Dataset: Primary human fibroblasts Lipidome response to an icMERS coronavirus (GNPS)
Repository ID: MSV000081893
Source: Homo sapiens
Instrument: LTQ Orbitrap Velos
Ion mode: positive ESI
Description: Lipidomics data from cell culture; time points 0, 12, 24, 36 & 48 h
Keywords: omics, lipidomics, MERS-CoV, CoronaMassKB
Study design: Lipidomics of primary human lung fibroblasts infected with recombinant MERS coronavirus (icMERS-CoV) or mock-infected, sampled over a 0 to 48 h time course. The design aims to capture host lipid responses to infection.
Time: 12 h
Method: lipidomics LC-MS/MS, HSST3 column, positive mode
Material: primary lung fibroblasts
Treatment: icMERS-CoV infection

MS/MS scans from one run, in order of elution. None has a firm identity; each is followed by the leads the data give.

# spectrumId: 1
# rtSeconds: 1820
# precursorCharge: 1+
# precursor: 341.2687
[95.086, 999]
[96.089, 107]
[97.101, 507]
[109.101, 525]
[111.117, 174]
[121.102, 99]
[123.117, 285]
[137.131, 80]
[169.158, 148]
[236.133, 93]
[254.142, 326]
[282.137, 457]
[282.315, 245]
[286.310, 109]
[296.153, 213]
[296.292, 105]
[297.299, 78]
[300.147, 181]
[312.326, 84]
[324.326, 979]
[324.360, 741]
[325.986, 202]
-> Ion formula probably C20H37O4+. This ion alone may not settle the call.

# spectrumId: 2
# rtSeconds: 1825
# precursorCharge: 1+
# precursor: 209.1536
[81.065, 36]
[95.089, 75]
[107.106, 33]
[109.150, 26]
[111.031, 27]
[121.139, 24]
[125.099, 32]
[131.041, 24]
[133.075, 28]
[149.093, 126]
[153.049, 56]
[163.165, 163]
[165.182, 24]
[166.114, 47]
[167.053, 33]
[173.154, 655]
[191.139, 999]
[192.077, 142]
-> Likely formula C13H20O2 ([M+H]+, ion C13H21O2+).

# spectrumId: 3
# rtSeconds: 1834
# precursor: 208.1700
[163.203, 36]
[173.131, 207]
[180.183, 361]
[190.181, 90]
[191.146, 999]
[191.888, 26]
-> Ion formula probably C13H22NO+.

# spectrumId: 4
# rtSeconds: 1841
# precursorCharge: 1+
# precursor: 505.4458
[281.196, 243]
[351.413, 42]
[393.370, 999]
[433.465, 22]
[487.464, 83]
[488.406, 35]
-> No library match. Ranked ion formulas (unconfirmed): C29H61O6+ (score 0.41, explains 62%).

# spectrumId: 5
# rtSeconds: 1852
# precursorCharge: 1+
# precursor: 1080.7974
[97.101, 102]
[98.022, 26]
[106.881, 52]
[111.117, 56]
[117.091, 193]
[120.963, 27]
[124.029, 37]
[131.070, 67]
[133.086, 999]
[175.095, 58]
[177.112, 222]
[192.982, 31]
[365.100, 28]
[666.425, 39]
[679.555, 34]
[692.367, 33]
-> Assigned ions: 177.112 C8H17O4+, 175.095 C8H15O4+, 133.086 C6H13O3+, 131.070 C6H11O3+, 117.091 C6H13O2+, 97.101 C7H13+. Tentatively CCCCCCCCCCCCCCCCCCOCCOCCOCCOCCOCCOCCOCCOCCOCCOCCOCCOCCOCCOCCOCCOCCOCCOCCO or a related isomer (C54H110O19, [M+NH4]+). Estimated probability 0.52.
Structure candidates for C54H110O19 [M+NH4]+, most likely first: CCCCCCCCCCCCCCCCCCOCCOCCOCCOCCOCCOCCOCCOCCOCCOCCOCCOCCOCCOCCOCCOCCOCCOCCO 0.31; something else 0.69

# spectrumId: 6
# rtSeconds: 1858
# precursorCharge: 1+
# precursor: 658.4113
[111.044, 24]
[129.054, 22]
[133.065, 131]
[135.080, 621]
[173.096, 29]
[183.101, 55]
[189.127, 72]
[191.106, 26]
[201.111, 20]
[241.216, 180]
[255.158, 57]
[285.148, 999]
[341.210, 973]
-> Main product ions: 341.210 C22H29O3+, 285.148 C18H21O3+, 241.216 C15H29O2+, 189.127 C13H17O+, 135.080 C9H11O+, 133.065 C9H9O+. Likely formula C41H52O6 ([M+NH4]+, ion C41H56NO6+). Likely class: Benzene and substituted derivatives. Estimated probability 0.86.
Structure candidates for C41H52O6 [M+NH4]+, most likely first: CC(C)(C)c1ccc(OCC(O)COc2ccc(C(C)(C)c3ccc(OCC(O)COc4ccc(C(C)(C)C)cc4)cc3)cc2)cc1 (in silico) 0.22; something else 0.78

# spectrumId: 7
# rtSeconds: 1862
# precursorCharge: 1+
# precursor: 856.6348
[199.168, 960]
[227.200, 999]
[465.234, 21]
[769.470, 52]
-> Main product ions: 227.200 C14H27O2+, 199.168 C12H23O2+. Likely formula C44H86O14 ([M+NH4]+, ion C44H90NO14+). Estimated probability 0.75.
Structure candidates for C44H86O14 [M+NH4]+, most likely first: CCCCCCCCCCCC(=O)OCCOCCOCCOCCOCCOCCOCCOCCOCCOCCOCCOC(=O)CCCCCCCCC 0.45; something else 0.55

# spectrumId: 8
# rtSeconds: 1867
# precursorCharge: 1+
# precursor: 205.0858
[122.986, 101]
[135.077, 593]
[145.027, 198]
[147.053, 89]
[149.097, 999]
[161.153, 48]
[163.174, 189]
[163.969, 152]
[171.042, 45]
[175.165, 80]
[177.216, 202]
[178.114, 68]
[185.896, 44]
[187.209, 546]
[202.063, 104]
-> Ion formula probably C12H13O3+. Much of the strong signal is not assigned to this ion.

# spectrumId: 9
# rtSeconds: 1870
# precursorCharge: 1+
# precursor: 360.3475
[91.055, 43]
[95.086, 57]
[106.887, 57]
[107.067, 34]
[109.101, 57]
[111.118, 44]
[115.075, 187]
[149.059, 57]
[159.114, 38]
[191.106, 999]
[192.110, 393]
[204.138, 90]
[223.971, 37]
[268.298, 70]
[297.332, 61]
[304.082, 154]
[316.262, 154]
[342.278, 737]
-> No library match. No confident formula. Fragments with one fitting formula: 109.101 C8H13+, 95.086 C7H11+.

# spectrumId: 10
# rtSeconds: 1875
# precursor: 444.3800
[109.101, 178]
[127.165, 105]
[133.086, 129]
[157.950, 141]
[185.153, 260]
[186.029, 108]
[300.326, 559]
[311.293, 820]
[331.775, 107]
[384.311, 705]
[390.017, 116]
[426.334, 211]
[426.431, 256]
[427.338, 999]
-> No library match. Ranked ion formulas (unconfirmed): C24H50N3O4+ (score 0.43, explains 69%). Fragments with one fitting formula: 109.101 C8H13+.

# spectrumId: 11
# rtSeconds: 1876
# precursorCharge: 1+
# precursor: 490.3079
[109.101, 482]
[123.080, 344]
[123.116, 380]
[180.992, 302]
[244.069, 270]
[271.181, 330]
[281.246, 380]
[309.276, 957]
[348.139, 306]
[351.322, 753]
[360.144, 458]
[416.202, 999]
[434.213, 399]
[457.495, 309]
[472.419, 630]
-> Ion formula probably C28H45NO4P+. This ion alone may not settle the call.

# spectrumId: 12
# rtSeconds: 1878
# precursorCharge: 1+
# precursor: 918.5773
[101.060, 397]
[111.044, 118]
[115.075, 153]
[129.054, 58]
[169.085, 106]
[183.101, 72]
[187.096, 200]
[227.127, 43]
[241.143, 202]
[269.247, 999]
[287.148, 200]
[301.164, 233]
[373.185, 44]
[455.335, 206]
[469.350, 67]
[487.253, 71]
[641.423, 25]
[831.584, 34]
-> Assigned ions: 455.335 C26H47O6+, 301.164 C15H25O6+, 269.247 C17H33O2+, 101.060 C5H9O2+. Ion formula probably C47H84NO16+. Estimated probability 0.51.

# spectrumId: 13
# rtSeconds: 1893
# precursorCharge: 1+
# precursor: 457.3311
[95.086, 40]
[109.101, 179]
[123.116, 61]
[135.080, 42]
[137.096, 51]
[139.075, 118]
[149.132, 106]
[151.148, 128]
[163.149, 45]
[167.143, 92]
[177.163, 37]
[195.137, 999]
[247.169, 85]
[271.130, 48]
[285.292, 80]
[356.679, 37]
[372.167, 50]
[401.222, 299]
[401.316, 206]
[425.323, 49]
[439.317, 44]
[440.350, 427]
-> Ion formula probably C29H45O4+. This spectrum alone may not be enough to confirm it. Estimated probability 0.58.

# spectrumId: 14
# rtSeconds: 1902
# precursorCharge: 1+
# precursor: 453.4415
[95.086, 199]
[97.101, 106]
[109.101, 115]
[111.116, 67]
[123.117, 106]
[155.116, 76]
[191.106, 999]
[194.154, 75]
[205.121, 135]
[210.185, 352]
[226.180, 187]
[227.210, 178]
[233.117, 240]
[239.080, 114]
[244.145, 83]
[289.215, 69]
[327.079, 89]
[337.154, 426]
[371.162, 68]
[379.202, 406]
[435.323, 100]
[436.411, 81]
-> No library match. No confident formula. Fragments with one fitting formula: 123.117 C9H15+, 111.116 C8H15+, 109.101 C8H13+, 97.101 C7H13+, 95.086 C7H11+.

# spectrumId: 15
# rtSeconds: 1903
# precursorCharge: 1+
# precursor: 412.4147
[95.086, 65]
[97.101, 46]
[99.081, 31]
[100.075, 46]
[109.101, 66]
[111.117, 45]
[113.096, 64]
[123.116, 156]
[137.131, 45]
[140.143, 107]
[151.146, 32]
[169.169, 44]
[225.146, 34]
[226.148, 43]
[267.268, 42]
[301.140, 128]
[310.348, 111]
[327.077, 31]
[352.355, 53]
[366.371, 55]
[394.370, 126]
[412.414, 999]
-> Fragment formulas: 310.348 C21H44N+, 123.116 C9H15+. Ion formula probably C26H54NO2+. Estimated probability 0.51.
Structure candidates for C26H53NO2 [M+H]+, most likely first: 2-(icosylamino)-4-methylpentanoic acid, CCCCCCCCCCCCCCCCCCCCNC(CC(C)C)C(=O)O 0.24; CCCCCCCCCCCCCCCCCCCCNC(C(=O)O)C(C)CC 0.09; something else 0.67

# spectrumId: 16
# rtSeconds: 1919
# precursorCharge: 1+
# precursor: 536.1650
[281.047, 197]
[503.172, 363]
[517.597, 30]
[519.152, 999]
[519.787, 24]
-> Reads as siloxane background ion. This scan alone may not settle the call. Estimated probability 0.93.

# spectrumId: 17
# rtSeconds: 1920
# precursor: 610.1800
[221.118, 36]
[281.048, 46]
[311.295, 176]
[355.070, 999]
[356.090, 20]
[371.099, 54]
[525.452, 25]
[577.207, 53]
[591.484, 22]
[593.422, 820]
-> Reads as siloxane background ion. This scan alone may not settle the call. Estimated probability 0.93.

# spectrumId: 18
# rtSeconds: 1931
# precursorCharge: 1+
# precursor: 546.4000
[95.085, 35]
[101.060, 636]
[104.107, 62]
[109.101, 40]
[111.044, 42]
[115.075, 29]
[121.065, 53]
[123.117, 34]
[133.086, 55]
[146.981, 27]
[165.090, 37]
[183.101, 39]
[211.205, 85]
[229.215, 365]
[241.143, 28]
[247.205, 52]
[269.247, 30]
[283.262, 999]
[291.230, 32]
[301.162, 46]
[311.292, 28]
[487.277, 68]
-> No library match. Ranked ion formulas (unconfirmed): C29H56NO8+ (score 0.39, explains 96%). Fragments with one fitting formula: 104.107 C5H14NO+.

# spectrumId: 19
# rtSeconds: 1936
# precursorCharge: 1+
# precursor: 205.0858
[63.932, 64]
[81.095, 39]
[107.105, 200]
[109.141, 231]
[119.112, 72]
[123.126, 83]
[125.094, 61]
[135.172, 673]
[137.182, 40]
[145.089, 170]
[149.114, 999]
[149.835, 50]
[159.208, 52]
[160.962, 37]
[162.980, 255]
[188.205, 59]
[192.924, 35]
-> The ion is C12H13O3+. This scan alone may not settle the call. Much of the strong signal is not assigned to this ion.

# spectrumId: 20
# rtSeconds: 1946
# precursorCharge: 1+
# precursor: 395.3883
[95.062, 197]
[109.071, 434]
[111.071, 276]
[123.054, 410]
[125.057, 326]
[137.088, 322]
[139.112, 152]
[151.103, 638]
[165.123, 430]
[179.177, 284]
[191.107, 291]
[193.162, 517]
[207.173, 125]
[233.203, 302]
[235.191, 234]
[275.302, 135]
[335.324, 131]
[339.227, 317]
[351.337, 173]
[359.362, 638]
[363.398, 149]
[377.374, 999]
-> Ion formula probably C26H51O2+. Much of the strong signal is not assigned to this ion.

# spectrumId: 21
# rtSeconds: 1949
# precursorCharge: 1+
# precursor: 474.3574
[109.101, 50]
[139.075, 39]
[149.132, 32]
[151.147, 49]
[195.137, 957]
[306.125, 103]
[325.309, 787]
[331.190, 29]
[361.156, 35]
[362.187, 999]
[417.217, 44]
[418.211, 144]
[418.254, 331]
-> Peaks explained: 325.309 C21H41O2+, 195.137 C12H19O2+. Ion formula probably C29H48NO4+. Estimated probability 0.66.

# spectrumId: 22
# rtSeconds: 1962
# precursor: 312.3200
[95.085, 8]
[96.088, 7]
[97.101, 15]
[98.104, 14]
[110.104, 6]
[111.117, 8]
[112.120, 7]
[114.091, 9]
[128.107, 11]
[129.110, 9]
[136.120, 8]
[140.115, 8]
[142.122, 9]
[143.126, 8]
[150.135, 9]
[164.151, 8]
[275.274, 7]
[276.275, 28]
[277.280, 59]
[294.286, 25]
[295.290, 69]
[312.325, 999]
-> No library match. No confident formula. Fragments with one fitting formula: 111.117 C8H15+, 97.101 C7H13+, 95.085 C7H11+.
